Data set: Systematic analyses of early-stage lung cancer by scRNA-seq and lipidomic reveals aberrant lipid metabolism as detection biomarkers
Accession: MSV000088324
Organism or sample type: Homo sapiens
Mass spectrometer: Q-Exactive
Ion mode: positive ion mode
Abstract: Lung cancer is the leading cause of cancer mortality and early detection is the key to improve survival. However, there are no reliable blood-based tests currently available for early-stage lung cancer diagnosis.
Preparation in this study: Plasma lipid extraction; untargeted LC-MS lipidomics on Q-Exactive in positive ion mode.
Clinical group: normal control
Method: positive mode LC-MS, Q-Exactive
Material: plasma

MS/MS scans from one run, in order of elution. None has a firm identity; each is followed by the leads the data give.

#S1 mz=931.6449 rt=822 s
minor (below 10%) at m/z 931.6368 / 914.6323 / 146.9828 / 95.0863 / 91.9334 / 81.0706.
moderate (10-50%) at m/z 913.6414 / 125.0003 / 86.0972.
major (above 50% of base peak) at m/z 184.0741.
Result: Precursor loses H2O to 913.6414. Small ions: 86.0972 C5H12N+.

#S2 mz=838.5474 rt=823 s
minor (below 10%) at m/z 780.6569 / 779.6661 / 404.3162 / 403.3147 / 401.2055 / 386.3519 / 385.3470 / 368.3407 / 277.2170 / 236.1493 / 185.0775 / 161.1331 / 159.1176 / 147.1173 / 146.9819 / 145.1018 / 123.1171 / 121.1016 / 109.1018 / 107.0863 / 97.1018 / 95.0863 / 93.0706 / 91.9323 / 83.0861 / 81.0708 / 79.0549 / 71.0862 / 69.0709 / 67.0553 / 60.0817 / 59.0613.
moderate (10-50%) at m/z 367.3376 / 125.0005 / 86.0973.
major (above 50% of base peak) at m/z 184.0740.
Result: Small ions: 95.0863 C7H11+, 86.0973 C5H12N+, 81.0708 C6H9+, 59.0613 C2H7N2+.

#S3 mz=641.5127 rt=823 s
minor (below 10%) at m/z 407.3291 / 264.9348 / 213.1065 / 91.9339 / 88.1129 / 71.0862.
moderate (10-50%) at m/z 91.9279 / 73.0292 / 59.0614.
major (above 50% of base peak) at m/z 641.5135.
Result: Ion formula probably C39H70NaO5+. A better scan would help confirm this.

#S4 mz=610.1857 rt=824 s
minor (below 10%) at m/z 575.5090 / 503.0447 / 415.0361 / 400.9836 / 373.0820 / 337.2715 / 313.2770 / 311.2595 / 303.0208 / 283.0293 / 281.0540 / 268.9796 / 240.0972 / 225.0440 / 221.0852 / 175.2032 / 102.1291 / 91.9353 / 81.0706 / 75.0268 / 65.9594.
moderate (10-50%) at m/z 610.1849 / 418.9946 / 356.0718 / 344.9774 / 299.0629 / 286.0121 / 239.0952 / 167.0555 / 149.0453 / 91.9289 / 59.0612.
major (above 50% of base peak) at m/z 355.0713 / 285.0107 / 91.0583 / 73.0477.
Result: Likely siloxane background ion.

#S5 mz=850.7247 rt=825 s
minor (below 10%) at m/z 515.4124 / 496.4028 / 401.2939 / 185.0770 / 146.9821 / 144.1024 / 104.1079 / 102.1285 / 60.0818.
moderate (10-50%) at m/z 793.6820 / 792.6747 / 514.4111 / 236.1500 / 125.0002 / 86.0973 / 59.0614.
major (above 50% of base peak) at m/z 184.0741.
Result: Small ions: 102.1285 C6H16N+, 86.0973 C5H12N+, 59.0614 C2H7N2+.

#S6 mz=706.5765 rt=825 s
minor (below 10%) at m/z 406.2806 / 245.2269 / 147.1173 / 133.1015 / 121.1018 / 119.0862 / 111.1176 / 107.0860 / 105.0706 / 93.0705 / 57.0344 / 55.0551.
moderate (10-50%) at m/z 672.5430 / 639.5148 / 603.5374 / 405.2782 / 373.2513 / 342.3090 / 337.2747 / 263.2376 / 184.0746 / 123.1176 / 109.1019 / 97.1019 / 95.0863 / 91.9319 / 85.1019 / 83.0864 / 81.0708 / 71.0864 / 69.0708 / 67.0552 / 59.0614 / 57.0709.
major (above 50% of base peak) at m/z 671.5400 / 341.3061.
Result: Precursor loses H2O + NH3 to 671.5400. Small ions: 123.1176 C9H15+, 119.0862 C9H11+, 111.1176 C8H15+, 109.1019 C8H13+, 97.1019 C7H13+, 95.0863 C7H11+, 93.0705 C7H9+, 85.1019 C6H13+, 83.0864 C6H11+, 81.0708 C6H9+, 71.0864 C5H11+, 69.0708 C5H9+, 67.0552 C5H7+, 59.0614 C2H7N2+, 57.0709 C4H9+, 57.0344 C3H5O+, 55.0551 C4H7+. Formula candidates: C39H81NO7P+, score 0.43.

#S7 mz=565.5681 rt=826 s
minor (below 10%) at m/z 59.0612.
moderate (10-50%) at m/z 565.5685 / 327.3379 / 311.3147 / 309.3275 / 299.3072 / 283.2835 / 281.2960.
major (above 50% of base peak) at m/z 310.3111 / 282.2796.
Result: [M+H]+ of C36H72N2O2; probably N-[2-(hexadecanoylamino)ethyl]octadecanamide, CCCCCCCCCCCCCCCCCC(=O)NCCNC(=O)CCCCCCCCCCCCCCC or a near isomer. Likely class: Fatty Acyls.
Peak assignments: 281.2960 = C18H37N2+ | 282.2796 = C18H36NO+ | 299.3072 = C18H39N2O+ | 309.3275 = C20H41N2+ | 310.3111 = C20H40NO+ | 327.3379 = C20H43N2O+ | 565.5685 = C36H73N2O2+ (precursor)
Ranked candidates for C36H72N2O2 [M+H]+: N-[2-(hexadecanoylamino)ethyl]octadecanamide, CCCCCCCCCCCCCCCCCC(=O)NCCNC(=O)CCCCCCCCCCCCCCC: 73% | not listed: 27%

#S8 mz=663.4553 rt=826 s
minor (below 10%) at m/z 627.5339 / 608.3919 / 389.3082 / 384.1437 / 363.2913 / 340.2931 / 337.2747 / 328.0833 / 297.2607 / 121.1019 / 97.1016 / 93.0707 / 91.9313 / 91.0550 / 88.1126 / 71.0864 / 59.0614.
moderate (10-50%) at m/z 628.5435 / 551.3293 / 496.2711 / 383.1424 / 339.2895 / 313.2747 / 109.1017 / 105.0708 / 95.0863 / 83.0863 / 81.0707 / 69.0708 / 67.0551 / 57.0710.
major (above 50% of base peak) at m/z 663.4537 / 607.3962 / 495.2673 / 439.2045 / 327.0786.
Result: [M+H]+ of C42H63O4P; probably Tris(2,4-di-tert-butylphenyl)phosphate, CC(C)(C)c1ccc(OP(=O)(Oc2ccc(C(C)(C)C)cc2C(C)(C)C)Oc2ccc(C(C)(C)C)cc2C(C)(C)C)c(C(C)(C)C)c1 or a near isomer.
Peak assignments: 57.0710 = C4H9+ | 67.0551 = C5H7+ | 69.0708 = C5H9+ | 71.0864 = C5H11+ | 81.0707 = C6H9+ | 83.0863 = C6H11+ | 91.0550 = C7H7+ | 93.0707 = C7H9+ | 95.0863 = C7H11+ | 97.1016 = C7H13+ | 105.0708 = C8H9+ | 109.1017 = C8H13+ | 121.1019 = C9H13+ | 297.2607 = C22H33+ | 327.0786 = C18H16O4P+ | 383.1424 = C22H24O4P+ | 439.2045 = C26H32O4P+ | 495.2673 = C30H40O4P+ | 551.3293 = C34H48O4P+ | 607.3962 = C38H56O4P+ loss of C4H8 | 663.4537 = C42H64O4P+ (precursor)
Ranked candidates for C42H63O4P [M+H]+: Tris(2,4-di-tert-butylphenyl)phosphate, CC(C)(C)c1ccc(OP(=O)(Oc2ccc(C(C)(C)C)cc2C(C)(C)C)Oc2ccc(C(C)(C)C)cc2C(C)(C)C)c(C(C)(C)C)c1: 39% | not listed: 61%

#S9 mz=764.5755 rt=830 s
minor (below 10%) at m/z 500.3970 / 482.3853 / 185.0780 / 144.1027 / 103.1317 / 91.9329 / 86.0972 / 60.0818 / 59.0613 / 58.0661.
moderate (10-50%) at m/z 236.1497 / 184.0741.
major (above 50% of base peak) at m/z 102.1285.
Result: Small ions: 102.1285 C6H16N+, 60.0818 C3H10N+.

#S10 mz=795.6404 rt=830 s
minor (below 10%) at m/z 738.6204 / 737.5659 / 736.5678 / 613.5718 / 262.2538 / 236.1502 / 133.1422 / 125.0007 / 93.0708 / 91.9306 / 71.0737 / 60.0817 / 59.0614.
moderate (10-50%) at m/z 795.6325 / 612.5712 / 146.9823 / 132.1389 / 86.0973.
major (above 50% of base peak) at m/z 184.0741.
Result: Ion formula probably C44H89N2NaO6P+.
Peak assignments: 59.0614 = C2H7N2+ | 86.0973 = C5H12N+ | 132.1389 = C7H18NO+ | 736.5678 = C41H80NNaO6P+ loss of C3H9N | 737.5659 = C40H79N2NaO6P+ loss of C4H10 | 795.6325 = C44H89N2NaO6P+ (precursor)

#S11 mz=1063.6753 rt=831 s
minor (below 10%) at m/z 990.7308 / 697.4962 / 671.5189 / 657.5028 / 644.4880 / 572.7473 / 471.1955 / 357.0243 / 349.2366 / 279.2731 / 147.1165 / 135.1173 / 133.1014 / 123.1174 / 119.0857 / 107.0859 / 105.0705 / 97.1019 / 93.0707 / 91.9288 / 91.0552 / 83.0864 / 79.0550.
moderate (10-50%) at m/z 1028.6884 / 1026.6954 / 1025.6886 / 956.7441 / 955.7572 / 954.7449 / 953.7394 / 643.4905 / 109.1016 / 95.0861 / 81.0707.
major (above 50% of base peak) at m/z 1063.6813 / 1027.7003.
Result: Precursor loses HCl to 1027.7003. Small ions: 105.0705 C8H9+, 97.1019 C7H13+, 95.0861 C7H11+, 93.0707 C7H9+, 91.0552 C7H7+, 83.0864 C6H11+, 81.0707 C6H9+, 79.0550 C6H7+.

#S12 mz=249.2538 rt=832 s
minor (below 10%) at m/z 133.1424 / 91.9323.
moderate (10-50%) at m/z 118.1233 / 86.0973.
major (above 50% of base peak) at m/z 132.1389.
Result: Small ions: 132.1389 C7H18NO+, 118.1233 C6H16NO+.

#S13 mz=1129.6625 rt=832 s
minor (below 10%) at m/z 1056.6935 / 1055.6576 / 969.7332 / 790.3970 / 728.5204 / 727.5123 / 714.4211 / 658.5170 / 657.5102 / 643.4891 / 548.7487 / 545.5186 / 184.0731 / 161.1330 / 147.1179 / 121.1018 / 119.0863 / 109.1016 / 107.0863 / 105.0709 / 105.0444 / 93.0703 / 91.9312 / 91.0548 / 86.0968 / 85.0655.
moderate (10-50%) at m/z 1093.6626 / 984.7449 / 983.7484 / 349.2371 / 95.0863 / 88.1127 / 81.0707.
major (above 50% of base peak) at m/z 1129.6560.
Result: Small ions: 147.1179 C11H15+, 119.0863 C9H11+, 107.0863 C8H11+, 105.0709 C8H9+, 95.0863 C7H11+, 91.0548 C7H7+, 88.1127 C5H14N+, 86.0968 C5H12N+, 81.0707 C6H9+. Often a marker: 91.0548 (benzyl or tropylium); isomers are possible.

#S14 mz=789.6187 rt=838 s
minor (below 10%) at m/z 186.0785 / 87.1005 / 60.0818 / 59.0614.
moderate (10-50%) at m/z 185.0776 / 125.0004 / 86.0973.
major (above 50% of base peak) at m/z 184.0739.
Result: Small ions: 86.0973 C5H12N+, 59.0614 C2H7N2+.

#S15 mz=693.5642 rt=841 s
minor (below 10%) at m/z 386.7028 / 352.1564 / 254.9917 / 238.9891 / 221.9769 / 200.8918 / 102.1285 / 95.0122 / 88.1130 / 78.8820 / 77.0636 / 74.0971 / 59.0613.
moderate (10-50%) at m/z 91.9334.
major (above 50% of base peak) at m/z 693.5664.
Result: Ion formula C40H78NaO7+; adduct and structure open. Another ion of the same compound would help confirm this.

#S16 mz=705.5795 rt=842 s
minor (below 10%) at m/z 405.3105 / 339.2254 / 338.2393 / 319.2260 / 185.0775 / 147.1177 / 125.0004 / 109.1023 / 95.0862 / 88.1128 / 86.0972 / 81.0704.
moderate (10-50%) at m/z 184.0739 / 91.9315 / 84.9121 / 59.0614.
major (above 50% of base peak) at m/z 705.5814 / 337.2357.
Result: Small ions: 95.0862 C7H11+, 86.0972 C5H12N+, 59.0614 C2H7N2+.
